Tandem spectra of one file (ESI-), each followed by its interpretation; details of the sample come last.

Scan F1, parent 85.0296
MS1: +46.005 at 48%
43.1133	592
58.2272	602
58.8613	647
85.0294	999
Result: Tentative composition C4H5O2-. May be an in-source fragment. Some main peaks are unassigned, so the spectrum may be mixed. Retention time: 1.2 min. Energy setting: 77.

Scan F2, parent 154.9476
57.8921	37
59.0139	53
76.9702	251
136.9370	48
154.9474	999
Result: Tentative composition C2H3O4S2-. This scan alone may not settle the call. (p = 0.88) The spectrum may be mixed. Retention time: 1.3 min. Energy setting: 77.
Annotated peaks: 59.0139 C2H3O2-; 76.9702 CHO2S-; 136.9370 C2HO3S2-; 154.9474 C2H3O4S2- (precursor)

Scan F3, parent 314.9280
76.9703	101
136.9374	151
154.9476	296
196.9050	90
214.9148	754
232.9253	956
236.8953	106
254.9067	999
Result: Reads as inorganic or metal-containing ion. (p = 0.80). Retention time: 1.3 min. Energy setting: 77.

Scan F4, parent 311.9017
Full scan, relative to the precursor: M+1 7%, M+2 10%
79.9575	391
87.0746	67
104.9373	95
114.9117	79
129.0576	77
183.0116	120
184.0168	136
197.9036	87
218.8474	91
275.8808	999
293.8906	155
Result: Reads as inorganic or metal-containing ion. (p = 0.65). Retention time: 1.3 min. Energy setting: 77.

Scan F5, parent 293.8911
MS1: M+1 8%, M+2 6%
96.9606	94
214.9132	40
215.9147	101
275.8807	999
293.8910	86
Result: Reads as inorganic or metal-containing ion. (p = 0.65). Retention time: 1.3 min. Energy setting: 77.

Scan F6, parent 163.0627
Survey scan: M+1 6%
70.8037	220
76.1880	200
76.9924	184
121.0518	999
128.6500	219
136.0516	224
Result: C7H7N4O-; most likely C7H8N4O as [M-H]-. No structure assigned. This scan alone may not settle the call. (p = 0.90). Retention time: 1.3 min. Energy setting: 77.
Annotated peaks: 121.0518 C5H5N4-; 136.0516 C6H6N3O-
Chance of each structure for C7H8N4O [M-H]-: 2,5-dimethyl-1H-[1,2,4]triazolo[1,5-a]pyrimidin-7-one, Cc1cc(=O)n2[nH]c(C)nc2n1 16%; 2-amino-5-methyl-6H-pyrazolo[1,5-a]pyrimidin-7-one, CC1=Nc2cc(N)nn2C(=O)C1 3%; other 81%

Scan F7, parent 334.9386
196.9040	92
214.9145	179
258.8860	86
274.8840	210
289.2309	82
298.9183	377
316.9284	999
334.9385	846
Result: Reads as inorganic or metal-containing ion. (p = 0.80). Retention time: 1.3 min. Energy setting: 77.

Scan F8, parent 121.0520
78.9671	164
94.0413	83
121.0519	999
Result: Ion formula C5H5N4-; adduct and structure open. This scan alone may not settle the call. The spectrum may be mixed. Retention time: 1.4 min. Energy setting: 77.

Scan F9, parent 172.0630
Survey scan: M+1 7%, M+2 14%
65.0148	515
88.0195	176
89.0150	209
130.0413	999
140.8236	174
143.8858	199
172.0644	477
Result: C8H6N5-; most likely C8H7N5 as [M-H]-. No structure assigned. This scan alone may not settle the call. (p = 0.91). Retention time: 1.4 min. Energy setting: 77.
Annotated peaks: 65.0148 C3HN2-; 130.0413 C7H4N3-; 172.0644 C8H6N5- (precursor)
Chance of each structure for C8H7N5 [M-H]-: 2,6-diamino-4-methylpyridine-3,5-dicarbonitrile, Cc1c(C#N)c(N)nc(N)c1C#N 17%; other 83%

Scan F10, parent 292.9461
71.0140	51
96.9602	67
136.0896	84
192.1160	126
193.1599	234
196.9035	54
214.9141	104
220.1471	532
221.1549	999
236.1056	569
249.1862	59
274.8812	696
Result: Reads as inorganic or metal-containing ion. (p = 0.80) The spectrum may be mixed. Retention time: 1.4 min. Energy setting: 77.

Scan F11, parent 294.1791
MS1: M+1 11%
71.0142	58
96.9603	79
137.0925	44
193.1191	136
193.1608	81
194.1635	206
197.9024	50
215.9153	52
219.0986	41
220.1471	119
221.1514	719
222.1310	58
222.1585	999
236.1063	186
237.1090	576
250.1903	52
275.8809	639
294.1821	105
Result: Ion formula C17H25O4-; adduct and structure open. What was isolated is the M+1 isotope of that ion. Retention time: 1.4 min. Energy setting: 77.

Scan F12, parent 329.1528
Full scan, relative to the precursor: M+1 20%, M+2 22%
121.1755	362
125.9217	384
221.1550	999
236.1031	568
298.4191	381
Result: Tentative composition C17H26ClO4-. Another ion of the same compound would help confirm this. Retention time: 1.5 min. Energy setting: 77.

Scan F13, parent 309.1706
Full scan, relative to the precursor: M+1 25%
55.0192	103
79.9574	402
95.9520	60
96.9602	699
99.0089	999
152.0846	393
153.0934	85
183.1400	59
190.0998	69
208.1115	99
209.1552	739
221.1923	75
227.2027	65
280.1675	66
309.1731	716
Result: Unknown. Retention time: 1.5 min. Energy setting: 77.

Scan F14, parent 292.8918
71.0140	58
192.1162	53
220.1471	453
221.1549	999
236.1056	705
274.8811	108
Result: Reads as inorganic or metal-containing ion. This scan alone may not settle the call. (p = 0.78) The spectrum may be mixed. Retention time: 1.5 min. Energy setting: 77.

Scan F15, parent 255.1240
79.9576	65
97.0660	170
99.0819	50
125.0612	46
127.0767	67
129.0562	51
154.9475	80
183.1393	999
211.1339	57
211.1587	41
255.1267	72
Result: C13H19O5-; most likely C13H20O5 as [M-H]-. No structure assigned. (p = 0.75) The spectrum may be mixed. Retention time: 1.6 min. Energy setting: 77.
Annotated peaks: 97.0660 C6H9O-; 99.0819 C6H11O-; 125.0612 C7H9O2-; 127.0767 C7H11O2-; 129.0562 C6H9O3-; 183.1393 C11H19O2-; 211.1339 C12H19O3-

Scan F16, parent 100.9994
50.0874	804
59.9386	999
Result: Tentative composition C2HN2O3-. This scan alone may not settle the call. Retention time: 1.6 min. Energy setting: 77.

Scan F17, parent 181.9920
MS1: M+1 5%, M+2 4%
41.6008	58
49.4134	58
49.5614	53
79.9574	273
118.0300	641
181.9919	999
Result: C7H4NO3S-; most likely C7H5NO3S as [M-H]-. No structure assigned. (p = 0.97). Retention time: 1.7 min. Energy setting: 77.
Annotated peaks: 118.0300 C7H4NO-; 181.9919 C7H4NO3S- (precursor)

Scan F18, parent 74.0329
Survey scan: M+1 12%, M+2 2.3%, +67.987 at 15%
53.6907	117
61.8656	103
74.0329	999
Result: Tentative composition C3H5O2-. What was isolated is the M+1 isotope of that ion. Retention time: 1.7 min. Energy setting: 77.

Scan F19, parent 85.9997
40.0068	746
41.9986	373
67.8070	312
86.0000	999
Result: Ion formula CN3O2-; adduct and structure open. Retention time: 1.8 min. Energy setting: 77.

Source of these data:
MS platform: Thermo Orbitrap Exploris 240
Run type: blank
Sample metadata: material: Bacterial cells
Data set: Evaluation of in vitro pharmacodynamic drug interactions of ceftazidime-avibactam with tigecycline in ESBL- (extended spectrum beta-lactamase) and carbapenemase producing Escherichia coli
